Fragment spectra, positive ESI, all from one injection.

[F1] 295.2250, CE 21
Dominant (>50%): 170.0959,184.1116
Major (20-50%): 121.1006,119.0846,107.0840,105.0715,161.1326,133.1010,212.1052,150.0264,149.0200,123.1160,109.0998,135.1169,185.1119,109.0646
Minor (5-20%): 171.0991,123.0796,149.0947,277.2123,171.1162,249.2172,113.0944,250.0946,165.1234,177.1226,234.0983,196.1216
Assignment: Ion C18H31O3+, likely [M+H]+ of C18H30O3; structure open. Much of the strong signal is not assigned to this ion. It comes off at 7.7 min.

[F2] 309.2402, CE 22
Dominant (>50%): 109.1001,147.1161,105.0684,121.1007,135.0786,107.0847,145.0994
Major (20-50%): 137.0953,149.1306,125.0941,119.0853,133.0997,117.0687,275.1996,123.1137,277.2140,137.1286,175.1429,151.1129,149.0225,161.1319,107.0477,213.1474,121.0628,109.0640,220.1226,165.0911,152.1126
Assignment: Tentative composition C19H33O3+. Confidence 0.87. It comes off at 7.7 min.
Peak formulas, by exact mass: 105.0684 C8H9+ | 107.0477 C7H7O+ | 107.0847 C8H11+ | 109.0640 C7H9O+ | 109.1001 C8H13+ | 117.0687 C9H9+ | 119.0853 C9H11+ | 121.1007 C9H13+ | 133.0997 C10H13+ | 137.0953 C9H13O+ | 145.0994 C11H13+ | 147.1161 C11H15+ | 161.1319 C12H17+ | 213.1474 C12H21O3+ (C7H12 lost) | 275.1996 C18H27O2+ (CH6O lost) | 277.2140 C18H29O2+ (CH4O lost)

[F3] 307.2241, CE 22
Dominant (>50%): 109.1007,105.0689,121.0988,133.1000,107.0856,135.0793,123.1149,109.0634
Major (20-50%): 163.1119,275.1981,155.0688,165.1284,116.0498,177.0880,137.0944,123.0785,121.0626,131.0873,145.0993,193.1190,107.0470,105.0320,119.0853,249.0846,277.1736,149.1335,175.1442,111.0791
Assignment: Losses from the precursor: CH4O to 275.1981. By mass alone: 133.1000 C10H13+, 109.1007 C8H13+, 107.0856 C8H11+, 105.0689 C8H9+. It comes off at 7.7 min.

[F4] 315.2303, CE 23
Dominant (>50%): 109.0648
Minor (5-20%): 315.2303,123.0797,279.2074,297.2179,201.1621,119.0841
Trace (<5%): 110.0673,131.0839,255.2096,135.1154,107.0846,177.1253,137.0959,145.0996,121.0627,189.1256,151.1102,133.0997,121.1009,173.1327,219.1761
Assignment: [M+H]+ of C21H30O2; best candidate, uncertain: progesterone, CC(=O)C1CCC2C3CCC4=CC(=O)CCC4(C)C3CCC12C. Confidence 0.58. It comes off at 7.7 min.
Candidates for C21H30O2 [M+H]+, with the chance of each: progesterone, CC(=O)C1CCC2C3CCC4=CC(=O)CCC4(C)C3CCC12C: 0.58 | C=C1CCC(O)CC1=CC=C1CCCC2(C)C(C(C)=O)CCC12: 0.08 | CC(=O)C1CCC2C1CCC1(C)C2CCC2=CC(=O)CCC21C: 0.07 | CC(C)C12CCC3C(CCC4=CC(=O)CCC43C)C1CCC2=O: 0.04 | not listed: 0.23
Peak formulas, by exact mass: 109.0648 C7H9O+ | 119.0841 C9H11+ | 123.0797 C8H11O+ | 131.0839 C10H11+ | 201.1621 C15H21+ | 315.2303 C21H31O2+ (precursor)

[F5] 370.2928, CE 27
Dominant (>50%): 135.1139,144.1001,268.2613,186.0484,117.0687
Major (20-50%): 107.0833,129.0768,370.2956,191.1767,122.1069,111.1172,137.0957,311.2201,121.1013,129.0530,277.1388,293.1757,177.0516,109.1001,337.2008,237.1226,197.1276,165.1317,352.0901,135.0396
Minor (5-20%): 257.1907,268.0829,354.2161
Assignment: Composition C21H40NO4+; not identified further. A better scan would help confirm this. Much of the strong signal is not assigned to this ion. It comes off at 7.7 min.

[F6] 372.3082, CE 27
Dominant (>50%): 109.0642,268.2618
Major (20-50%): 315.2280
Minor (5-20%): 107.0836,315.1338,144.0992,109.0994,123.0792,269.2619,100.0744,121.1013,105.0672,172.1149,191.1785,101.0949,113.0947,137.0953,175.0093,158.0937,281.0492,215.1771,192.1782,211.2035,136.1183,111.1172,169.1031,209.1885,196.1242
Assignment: Tentative composition C21H42NO4+. Confidence 0.60. It comes off at 7.7 min.
Peak formulas, by exact mass: 100.0744 C5H10NO+ | 101.0949 C6H13O+ | 109.0642 C7H9O+ | 113.0947 C7H13O+ | 121.1013 C9H13+ | 123.0792 C8H11O+ | 137.0953 C9H13O+ | 191.1785 C14H23+ | 209.1885 C14H25O+ | 211.2035 C14H27O+ | 268.2618 C17H34NO+

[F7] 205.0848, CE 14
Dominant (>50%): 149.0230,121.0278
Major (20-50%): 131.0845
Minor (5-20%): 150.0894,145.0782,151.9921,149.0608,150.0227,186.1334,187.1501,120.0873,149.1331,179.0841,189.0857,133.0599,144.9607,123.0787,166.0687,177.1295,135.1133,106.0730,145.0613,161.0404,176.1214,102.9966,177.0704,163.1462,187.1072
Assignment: Tentative composition C12H13O3+. Confidence 0.84. It comes off at 7.8 min.
Peak formulas, by exact mass: 121.0278 C7H5O2+ (C5H8O lost) | 131.0845 C10H11+ (C2H2O3 lost) | 149.0230 C8H5O3+ (C4H8 lost)

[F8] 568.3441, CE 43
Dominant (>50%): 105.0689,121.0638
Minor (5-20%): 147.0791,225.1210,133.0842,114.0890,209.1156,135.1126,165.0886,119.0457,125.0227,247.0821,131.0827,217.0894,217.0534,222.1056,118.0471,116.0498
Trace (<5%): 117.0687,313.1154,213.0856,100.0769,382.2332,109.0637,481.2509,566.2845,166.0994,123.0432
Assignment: By mass alone: 125.0227 C6H5O3+, 105.0689 C8H9+. It comes off at 7.8 min.

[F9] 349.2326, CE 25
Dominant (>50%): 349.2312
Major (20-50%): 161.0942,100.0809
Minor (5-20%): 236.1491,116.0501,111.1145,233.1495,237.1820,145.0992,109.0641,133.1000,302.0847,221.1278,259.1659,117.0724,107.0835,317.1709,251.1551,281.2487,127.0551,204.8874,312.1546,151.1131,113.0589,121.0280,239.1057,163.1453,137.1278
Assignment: Tentative composition C19H34NaO4+. Another ion of the same compound would help confirm this. It comes off at 7.8 min.

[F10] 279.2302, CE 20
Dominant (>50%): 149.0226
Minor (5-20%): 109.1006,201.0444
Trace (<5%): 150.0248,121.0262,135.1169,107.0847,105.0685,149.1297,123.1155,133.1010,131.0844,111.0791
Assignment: Tentative composition C18H31O2+. This spectrum alone may not be enough to confirm it. Much of the strong signal is not assigned to this ion. It comes off at 7.9 min.

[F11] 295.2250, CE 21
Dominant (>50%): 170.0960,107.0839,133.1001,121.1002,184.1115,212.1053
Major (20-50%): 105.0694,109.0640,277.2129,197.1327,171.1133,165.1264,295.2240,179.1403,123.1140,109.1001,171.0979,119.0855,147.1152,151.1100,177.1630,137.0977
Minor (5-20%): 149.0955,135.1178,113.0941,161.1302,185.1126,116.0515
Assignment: Ion C18H31O3+, likely [M+H]+ of C18H30O3; structure open. It comes off at 7.9 min.

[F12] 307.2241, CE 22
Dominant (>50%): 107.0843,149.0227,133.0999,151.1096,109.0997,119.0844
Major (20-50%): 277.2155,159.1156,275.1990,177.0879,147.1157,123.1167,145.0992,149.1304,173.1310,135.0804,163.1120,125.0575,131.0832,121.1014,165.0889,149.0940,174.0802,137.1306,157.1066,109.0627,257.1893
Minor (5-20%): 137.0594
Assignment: Tentative composition C19H31O3+. It comes off at 7.9 min.

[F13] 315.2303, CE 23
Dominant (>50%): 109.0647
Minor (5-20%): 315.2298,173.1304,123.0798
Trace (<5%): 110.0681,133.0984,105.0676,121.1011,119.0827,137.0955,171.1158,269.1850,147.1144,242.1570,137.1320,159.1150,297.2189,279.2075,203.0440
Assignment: Tentatively progesterone, CC(=O)C1CCC2C3CCC4=CC(=O)CCC4(C)C3CCC12C or a related isomer (C21H30O2, [M+H]+). Class: Steroids and steroid derivatives. A better scan would help confirm this. Confidence 0.67. It comes off at 7.9 min.
Candidates for C21H30O2 [M+H]+, with the chance of each: progesterone, CC(=O)C1CCC2C3CCC4=CC(=O)CCC4(C)C3CCC12C: 0.47 | CC(=O)C1CCC2C1CCC1(C)C2CCC2=CC(=O)CCC21C: 0.14 | C=C1CCC(O)CC1=CC=C1CCCC2(C)C(C(C)=O)CCC12: 0.09 | CC(C)C12CCC3C(CCC4=CC(=O)CCC43C)C1CCC2=O: 0.05 | CC(=O)C1CCC2C3CCC4=CCC(=O)CC4(C)C3CCC12C: 0.03 | not listed: 0.22
Peak formulas, by exact mass: 109.0647 C7H9O+ | 123.0798 C8H11O+ | 315.2298 C21H31O2+ (precursor)

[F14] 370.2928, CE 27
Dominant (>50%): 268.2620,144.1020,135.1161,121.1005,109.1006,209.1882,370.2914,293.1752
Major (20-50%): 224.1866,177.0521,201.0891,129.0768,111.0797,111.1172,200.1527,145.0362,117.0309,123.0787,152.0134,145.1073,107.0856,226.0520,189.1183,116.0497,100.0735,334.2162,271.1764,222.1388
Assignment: Composition C21H40NO4+; not identified further. A better scan would help confirm this. Confidence 0.95. It comes off at 7.9 min.
Peak formulas, by exact mass: 107.0856 C8H11+ | 109.1006 C8H13+ | 111.0797 C7H11O+ | 116.0497 C8H6N+ | 121.1005 C9H13+ | 135.1161 C10H15+ | 144.1020 C7H14NO2+ | 209.1882 C14H25O+ | 268.2620 C17H34NO+ | 370.2914 C21H40NO4+ (precursor)

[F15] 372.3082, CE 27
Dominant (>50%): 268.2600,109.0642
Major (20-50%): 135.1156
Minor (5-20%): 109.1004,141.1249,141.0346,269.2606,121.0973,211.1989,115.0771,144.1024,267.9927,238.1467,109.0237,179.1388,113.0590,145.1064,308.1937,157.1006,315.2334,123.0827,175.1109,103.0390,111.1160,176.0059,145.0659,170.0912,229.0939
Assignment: Tentative composition C21H42NO4+. It comes off at 7.9 min.

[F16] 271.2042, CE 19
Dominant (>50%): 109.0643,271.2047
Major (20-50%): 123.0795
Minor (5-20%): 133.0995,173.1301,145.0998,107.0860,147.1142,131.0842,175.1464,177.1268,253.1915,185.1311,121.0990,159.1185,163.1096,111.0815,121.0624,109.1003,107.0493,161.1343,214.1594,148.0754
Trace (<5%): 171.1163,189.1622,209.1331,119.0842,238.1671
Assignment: Composition C19H27O+; not identified further. A better scan would help confirm this. Confidence 0.98. It comes off at 8.0 min.
Candidates, with the chance of each: C=C1CCC2(C)CCC3C4=C(CCC3C12)CC(=O)CC4 as [M+H]+: 0.05 | Normethandrone, CC1(O)CCC2C3CCC4=CC(=O)CCC4C3CCC21C as [M+H-H2O]+: 0.04 | CC1=CCC2C3CCC4=CC(=O)CCC4C3CCC12C as [M+H]+: 0.03 | not listed: 0.88
Peak formulas, by exact mass: 107.0493 C7H7O+ | 109.0643 C7H9O+ | 109.1003 C8H13+ | 119.0842 C9H11+ | 123.0795 C8H11O+ | 131.0842 C10H11+ | 133.0995 C10H13+ | 145.0998 C11H13+ | 171.1163 C13H15+ | 175.1464 C13H19+ (C6H8O lost) | 177.1268 C12H17O+ (C7H10 lost) | 185.1311 C14H17+ (C5H10O lost) | 189.1622 C14H21+ (C5H6O lost) | 271.2047 C19H27O+ (precursor)

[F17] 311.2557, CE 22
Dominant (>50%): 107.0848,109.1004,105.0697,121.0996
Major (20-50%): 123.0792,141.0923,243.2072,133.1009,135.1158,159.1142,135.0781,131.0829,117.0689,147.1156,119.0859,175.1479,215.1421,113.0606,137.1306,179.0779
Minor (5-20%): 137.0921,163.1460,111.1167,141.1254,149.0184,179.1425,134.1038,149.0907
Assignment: Composition C19H35O3+; not identified further. A better scan would help confirm this. It comes off at 8.0 min.

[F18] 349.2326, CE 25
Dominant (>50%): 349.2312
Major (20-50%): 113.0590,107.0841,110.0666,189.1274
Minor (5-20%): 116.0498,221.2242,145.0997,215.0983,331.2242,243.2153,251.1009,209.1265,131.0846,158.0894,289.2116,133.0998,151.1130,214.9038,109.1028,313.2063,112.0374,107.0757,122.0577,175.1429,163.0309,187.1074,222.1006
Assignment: Tentative composition C19H34NaO4+. Another ion of the same compound would help confirm this. It comes off at 8.0 min.

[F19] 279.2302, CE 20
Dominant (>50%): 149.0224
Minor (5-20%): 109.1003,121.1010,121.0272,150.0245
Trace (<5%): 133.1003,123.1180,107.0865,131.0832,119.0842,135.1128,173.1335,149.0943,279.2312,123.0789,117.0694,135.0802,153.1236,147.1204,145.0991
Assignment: Tentative composition C18H31O2+. A better scan would help confirm this. Much of the strong signal is not assigned to this ion. It comes off at 8.0 min.

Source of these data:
Organism or sample type: Homo sapiens
Acquired on: Agilent 6550 QTOF
This injection: method: RPLC positive mode; material: follicular fluid; clinical group: unexplained infertility; sample source: Follicular fluid; fertility status: UI
Dataset: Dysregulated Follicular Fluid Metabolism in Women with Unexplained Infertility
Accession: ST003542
